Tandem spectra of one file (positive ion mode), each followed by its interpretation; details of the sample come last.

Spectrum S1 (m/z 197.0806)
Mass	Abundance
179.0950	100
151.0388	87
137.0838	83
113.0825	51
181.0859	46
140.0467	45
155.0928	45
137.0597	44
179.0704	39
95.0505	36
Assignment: C10H13O4+; most likely C10H12O4 as [M+H]+. No structure assigned. It comes off at 0.2 min.

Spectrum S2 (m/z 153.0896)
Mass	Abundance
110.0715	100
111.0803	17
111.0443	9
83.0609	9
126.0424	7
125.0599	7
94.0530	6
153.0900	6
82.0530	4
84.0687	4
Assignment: C9H13O2+; most likely C9H12O2 as [M+H]+. No structure assigned. It comes off at 0.3 min.

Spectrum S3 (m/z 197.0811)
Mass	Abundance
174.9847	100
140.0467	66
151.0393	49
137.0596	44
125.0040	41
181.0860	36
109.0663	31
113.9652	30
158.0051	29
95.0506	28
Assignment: Composition C10H13O4+; not identified further. This scan alone may not settle the call. It comes off at 0.5 min.

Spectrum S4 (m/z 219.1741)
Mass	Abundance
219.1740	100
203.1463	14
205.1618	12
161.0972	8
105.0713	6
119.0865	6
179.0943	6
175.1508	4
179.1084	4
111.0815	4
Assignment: Tentative composition C15H23O+. It comes off at 0.2 min.

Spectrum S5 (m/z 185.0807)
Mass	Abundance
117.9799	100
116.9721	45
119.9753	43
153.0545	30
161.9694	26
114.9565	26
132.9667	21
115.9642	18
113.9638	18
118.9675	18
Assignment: C9H13O4+; most likely C9H12O4 as [M+H]+. No structure assigned. Some main peaks are unassigned, so the spectrum may be mixed. It comes off at 0.5 min.

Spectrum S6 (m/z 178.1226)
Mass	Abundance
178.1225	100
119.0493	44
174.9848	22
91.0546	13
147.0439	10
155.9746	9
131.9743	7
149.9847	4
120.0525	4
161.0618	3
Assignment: Tentative composition C11H16NO+. (p = 0.87). It comes off at 0.5 min.
Assigned peaks: 91.0546 C7H7+ loss of C4H9NO | 119.0493 C8H7O+ loss of C3H9N | 178.1225 C11H16NO+ (precursor)

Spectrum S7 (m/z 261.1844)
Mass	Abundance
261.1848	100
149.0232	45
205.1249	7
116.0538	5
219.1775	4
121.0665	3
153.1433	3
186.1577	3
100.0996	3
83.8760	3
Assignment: Tentative composition C17H25O2+. This scan alone may not settle the call. It comes off at 0.2 min.

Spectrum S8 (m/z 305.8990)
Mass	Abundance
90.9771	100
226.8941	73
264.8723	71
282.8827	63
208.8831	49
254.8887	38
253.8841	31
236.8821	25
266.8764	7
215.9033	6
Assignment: Reads as inorganic or metal-containing ion. (p = 0.80). It comes off at 0.6 min.

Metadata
Source given for the study: drinking fountain
MS platform: Q Exactive
Preparation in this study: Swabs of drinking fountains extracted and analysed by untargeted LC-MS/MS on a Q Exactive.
Material: drinking fountain swab
Setting: public drinking fountain
Project: Wide MS Course Human Habitat Group 5
Keywords: Metabolomics, Meta-metabolimcs
